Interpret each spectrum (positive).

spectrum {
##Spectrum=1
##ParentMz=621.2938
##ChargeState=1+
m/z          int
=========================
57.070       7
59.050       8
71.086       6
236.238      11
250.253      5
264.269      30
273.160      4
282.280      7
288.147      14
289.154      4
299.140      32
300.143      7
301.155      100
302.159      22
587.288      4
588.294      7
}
Best ion formula, uncertain: C33H41N4O8+. Likely class: Tetrapyrroles and derivatives. Estimated probability 0.69. RT = 6.0 min.
Assigned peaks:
301.155 C17H21N2O3+
299.140 C17H19N2O3+
288.147 C16H20N2O3+•
273.160 C16H21N2O2+
250.253 C17H32N+
236.238 C16H30N+
71.086 C5H11+
59.050 C3H7O+
57.070 C4H9+

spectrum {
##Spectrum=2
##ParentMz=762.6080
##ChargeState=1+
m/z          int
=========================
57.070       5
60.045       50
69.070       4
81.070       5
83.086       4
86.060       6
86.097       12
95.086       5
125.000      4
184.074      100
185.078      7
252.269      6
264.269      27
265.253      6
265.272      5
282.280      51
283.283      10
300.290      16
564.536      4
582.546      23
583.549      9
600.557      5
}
Mass differences fit C6H12O6 to 582.546. Small ions: 95.086 C7H11+, 86.097 C5H12N+, 86.060 C4H8NO+, 81.070 C6H9+, 60.045 C2H6NO+. RT = 6.7 min

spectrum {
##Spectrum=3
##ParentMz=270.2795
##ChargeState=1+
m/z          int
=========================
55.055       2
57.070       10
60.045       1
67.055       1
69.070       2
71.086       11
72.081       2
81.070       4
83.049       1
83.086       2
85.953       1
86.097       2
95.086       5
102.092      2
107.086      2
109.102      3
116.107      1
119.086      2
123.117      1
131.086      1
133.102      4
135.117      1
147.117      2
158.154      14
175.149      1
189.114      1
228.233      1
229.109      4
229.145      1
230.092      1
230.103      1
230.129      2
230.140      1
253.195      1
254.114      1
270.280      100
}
Best ion formula, uncertain: C17H36NO+. Estimated probability 0.82. RT = 5.7 min.
Assigned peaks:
270.280 precursor
228.233 C14H30NO+ loss of C3H6
158.154 C9H20NO+
135.117 C10H15+
123.117 C9H15+
116.107 C6H14NO+
109.102 C8H13+
107.086 C8H11+
102.092 C5H12NO+
95.086 C7H11+
86.097 C5H12N+
83.086 C6H11+
83.049 C5H7O+
81.070 C6H9+
72.081 C4H10N+
71.086 C5H11+
69.070 C5H9+
67.055 C5H7+
60.045 C2H6NO+
57.070 C4H9+
55.055 C4H7+

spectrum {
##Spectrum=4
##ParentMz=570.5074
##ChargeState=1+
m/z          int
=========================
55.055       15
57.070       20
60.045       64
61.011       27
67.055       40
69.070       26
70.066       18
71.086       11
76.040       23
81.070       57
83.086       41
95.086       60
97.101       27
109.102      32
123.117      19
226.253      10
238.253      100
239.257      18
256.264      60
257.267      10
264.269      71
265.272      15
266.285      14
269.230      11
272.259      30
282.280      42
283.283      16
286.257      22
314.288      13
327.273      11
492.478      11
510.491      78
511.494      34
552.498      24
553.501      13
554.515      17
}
Best ion formula, uncertain: C34H68NO5+. Estimated probability 0.55. RT = 7.1 min.
Assigned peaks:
510.491 C32H64NO3+ loss of C2H4O2
492.478 C32H62NO2+ loss of C2H6O3
282.280 C18H36NO+
272.259 C16H34NO2+
266.285 C18H36N+
264.269 C18H34N+
256.264 C16H34NO+
238.253 C16H32N+
226.253 C15H32N+
123.117 C9H15+
109.102 C8H13+
97.101 C7H13+
95.086 C7H11+
83.086 C6H11+
81.070 C6H9+
76.040 C2H6NO2+
71.086 C5H11+
70.066 C4H8N+
69.070 C5H9+
67.055 C5H7+
60.045 C2H6NO+
57.070 C4H9+
55.055 C4H7+
Possible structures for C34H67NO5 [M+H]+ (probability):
CCCCCCCCCCCCCCC(OC(C)=O)C(=O)NC(CO)C(O)CCCCCCCCCCCCC (in silico) (0.11)
something else (0.89)

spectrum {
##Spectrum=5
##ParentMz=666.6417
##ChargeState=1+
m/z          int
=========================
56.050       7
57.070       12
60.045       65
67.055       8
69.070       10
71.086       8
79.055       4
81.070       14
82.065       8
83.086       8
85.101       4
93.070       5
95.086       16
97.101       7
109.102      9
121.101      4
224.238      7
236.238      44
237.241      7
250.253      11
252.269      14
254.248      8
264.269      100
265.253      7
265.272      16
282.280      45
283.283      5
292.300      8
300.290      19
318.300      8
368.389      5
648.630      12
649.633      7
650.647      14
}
Ion C42H84NO4+, likely [M+H]+ of C42H83NO4; structure open. Estimated probability 0.99. RT = 7.6 min.
Assigned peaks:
648.630 C42H82NO3+ loss of H2O
368.389 C24H50NO+
318.300 C18H40NO3+
300.290 C18H38NO2+
292.300 C20H38N+
282.280 C18H36NO+
265.253 C18H33O+
264.269 C18H34N+
254.248 C16H32NO+
252.269 C17H34N+
250.253 C17H32N+
236.238 C16H30N+
224.238 C15H30N+
121.101 C9H13+
109.102 C8H13+
97.101 C7H13+
95.086 C7H11+
93.070 C7H9+
85.101 C6H13+
83.086 C6H11+
82.065 C5H8N+
81.070 C6H9+
79.055 C6H7+
71.086 C5H11+
69.070 C5H9+
67.055 C5H7+
60.045 C2H6NO+
57.070 C4H9+
56.050 C3H6N+

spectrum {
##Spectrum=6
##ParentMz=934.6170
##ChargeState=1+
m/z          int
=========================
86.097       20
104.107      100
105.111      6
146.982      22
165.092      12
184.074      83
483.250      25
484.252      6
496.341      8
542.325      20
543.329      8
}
Small ions: 104.107 C5H14NO+, 86.097 C5H12N+. Often a marker: 104.107 (choline); isomers are possible. RT = 5.1 min

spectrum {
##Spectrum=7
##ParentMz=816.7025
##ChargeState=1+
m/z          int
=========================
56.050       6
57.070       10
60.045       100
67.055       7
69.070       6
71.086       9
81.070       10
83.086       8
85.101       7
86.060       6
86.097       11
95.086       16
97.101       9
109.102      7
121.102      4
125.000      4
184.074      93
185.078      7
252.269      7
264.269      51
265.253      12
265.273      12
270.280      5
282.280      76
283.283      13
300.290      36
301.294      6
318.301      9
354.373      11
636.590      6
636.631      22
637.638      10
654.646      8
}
Small ions: 109.102 C8H13+, 97.101 C7H13+, 95.086 C7H11+, 86.097 C5H12N+, 86.060 C4H8NO+, 85.101 C6H13+, 83.086 C6H11+, 81.070 C6H9+, 71.086 C5H11+, 69.070 C5H9+, 67.055 C5H7+, 60.045 C2H6NO+, 57.070 C4H9+, 56.050 C3H6N+. RT = 7.5 min

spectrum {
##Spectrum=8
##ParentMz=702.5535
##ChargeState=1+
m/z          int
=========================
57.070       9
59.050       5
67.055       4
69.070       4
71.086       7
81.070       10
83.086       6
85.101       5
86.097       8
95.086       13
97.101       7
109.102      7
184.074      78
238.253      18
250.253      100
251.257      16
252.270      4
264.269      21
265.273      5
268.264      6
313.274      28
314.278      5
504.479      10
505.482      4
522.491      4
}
Small ions: 109.102 C8H13+, 97.101 C7H13+, 95.086 C7H11+, 86.097 C5H12N+, 83.086 C6H11+, 81.070 C6H9+, 71.086 C5H11+, 57.070 C4H9+. RT = 6.3 min

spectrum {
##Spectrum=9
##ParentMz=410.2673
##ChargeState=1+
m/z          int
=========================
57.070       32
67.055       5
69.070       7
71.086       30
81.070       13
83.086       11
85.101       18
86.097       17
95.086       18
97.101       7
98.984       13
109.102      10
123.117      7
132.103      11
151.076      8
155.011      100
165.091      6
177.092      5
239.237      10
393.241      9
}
Ion C19H41NO6P+, likely [M+NH4]+ of C19H37O6P; structure open. Likely class: Glycerophospholipids. Estimated probability 0.87. RT = 5.8 min.
Assigned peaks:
393.241 C19H38O6P+ loss of NH3
239.237 C16H31O+
177.092 C11H13O2+
165.091 C10H13O2+
155.011 C3H8O5P+
151.076 C9H11O2+
123.117 C9H15+
109.102 C8H13+
98.984 H4O4P+
97.101 C7H13+
95.086 C7H11+
85.101 C6H13+
83.086 C6H11+
81.070 C6H9+
71.086 C5H11+
69.070 C5H9+
67.055 C5H7+
57.070 C4H9+
Possible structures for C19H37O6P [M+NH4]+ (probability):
CPA(16:0/0:0), CCCCCCCCCCCCCCCC(=O)OCC1COP(=O)(O)O1 (0.60)
something else (0.40)

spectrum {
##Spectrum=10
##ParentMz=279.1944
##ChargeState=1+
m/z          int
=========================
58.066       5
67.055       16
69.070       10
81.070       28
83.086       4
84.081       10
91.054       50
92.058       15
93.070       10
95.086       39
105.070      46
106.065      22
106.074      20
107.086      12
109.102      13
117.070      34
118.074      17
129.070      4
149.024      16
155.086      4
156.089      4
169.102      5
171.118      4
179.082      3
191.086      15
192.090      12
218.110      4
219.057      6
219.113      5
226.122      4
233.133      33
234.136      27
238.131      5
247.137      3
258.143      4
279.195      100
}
Composition C20H24N+; not identified further. Likely class: Dibenzocycloheptenes. The selected precursor is its M+1 isotope peak. Estimated probability 0.98. RT = 4.7 min

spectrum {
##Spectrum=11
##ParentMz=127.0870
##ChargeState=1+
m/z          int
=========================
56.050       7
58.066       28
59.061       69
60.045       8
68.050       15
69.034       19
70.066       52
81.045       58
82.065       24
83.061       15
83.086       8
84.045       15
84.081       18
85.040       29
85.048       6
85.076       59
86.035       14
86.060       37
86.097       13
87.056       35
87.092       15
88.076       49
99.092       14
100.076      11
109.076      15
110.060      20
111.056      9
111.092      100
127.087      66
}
Composition C6H11N2O+; not identified further. Estimated probability 0.97. RT = 7.1 min.
Assigned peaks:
127.087 precursor
111.056 C5H7N2O+ loss of CH4
110.060 C6H8NO+ loss of NH3
109.076 C6H9N2+ loss of H2O
100.076 C5H10NO+ loss of HCN
99.092 C5H11N2+ loss of CO
88.076 C4H10NO+ loss of C2HN
87.056 C3H7N2O+ loss of C3H4
86.060 C4H8NO+ loss of C2H3N
85.076 C4H9N2+ loss of C2H2O
85.040 C3H5N2O+ loss of C3H6
84.081 C5H10N+ loss of HNCO
84.045 C4H6NO+ loss of C2H5N
83.061 C4H7N2+ loss of C2H4O
82.065 C5H8N+ loss of CH3NO
81.045 C4H5N2+ loss of C2H6O
70.066 C4H8N+ loss of C2H3NO
69.034 C4H5O+ loss of C2H6N2
68.050 C4H6N+ loss of C2H5NO
60.045 C2H6NO+ loss of C4H5N
59.061 C2H7N2+ loss of C4H4O
58.066 C3H8N+ loss of C3H3NO
56.050 C3H6N+ loss of C3H5NO

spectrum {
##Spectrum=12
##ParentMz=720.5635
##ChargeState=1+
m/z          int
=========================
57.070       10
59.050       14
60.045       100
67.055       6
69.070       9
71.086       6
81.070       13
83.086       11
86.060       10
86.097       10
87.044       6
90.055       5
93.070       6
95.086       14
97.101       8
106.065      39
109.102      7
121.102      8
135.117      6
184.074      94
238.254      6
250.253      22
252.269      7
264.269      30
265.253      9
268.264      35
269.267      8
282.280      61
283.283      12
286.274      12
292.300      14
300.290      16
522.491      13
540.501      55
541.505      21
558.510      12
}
Mass differences fit C6H10O5 to 558.510, C6H12O6 to 540.501. Small ions: 135.117 C10H15+, 121.102 C9H13+, 109.102 C8H13+, 106.065 C7H8N+, 97.101 C7H13+, 95.086 C7H11+, 93.070 C7H9+, 90.055 C3H8NO2+, 87.044 C4H7O2+, 86.097 C5H12N+, 86.060 C4H8NO+, 83.086 C6H11+, 81.070 C6H9+, 71.086 C5H11+, 69.070 C5H9+, 67.055 C5H7+, 60.045 C2H6NO+, 59.050 C3H7O+, 57.070 C4H9+. RT = 6.1 min

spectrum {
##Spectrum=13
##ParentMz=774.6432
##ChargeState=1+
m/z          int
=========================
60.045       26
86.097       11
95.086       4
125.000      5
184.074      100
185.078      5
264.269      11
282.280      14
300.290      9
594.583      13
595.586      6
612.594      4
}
Small ions: 86.097 C5H12N+, 60.045 C2H6NO+. RT = 7.6 min

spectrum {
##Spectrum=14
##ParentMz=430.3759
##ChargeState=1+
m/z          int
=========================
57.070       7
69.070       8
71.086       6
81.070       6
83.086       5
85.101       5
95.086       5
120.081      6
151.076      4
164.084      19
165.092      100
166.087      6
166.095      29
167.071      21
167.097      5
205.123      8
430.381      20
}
Small ions: 120.081 C8H10N+, 95.086 C7H11+, 85.101 C6H13+, 81.070 C6H9+, 71.086 C5H11+, 69.070 C5H9+, 57.070 C4H9+. RT = 5.9 min

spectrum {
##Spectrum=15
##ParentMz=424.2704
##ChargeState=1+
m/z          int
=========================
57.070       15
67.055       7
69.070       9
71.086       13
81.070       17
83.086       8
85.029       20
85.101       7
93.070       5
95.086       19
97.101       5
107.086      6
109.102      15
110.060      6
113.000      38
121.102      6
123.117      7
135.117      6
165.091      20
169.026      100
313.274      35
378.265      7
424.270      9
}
Best ion formula, uncertain: C23H38NO6+. RT = 5.7 min

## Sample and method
Species: Mus musculus
MS platform: Q-Exactive
Material: feces
Project: assorted dataset
Accession: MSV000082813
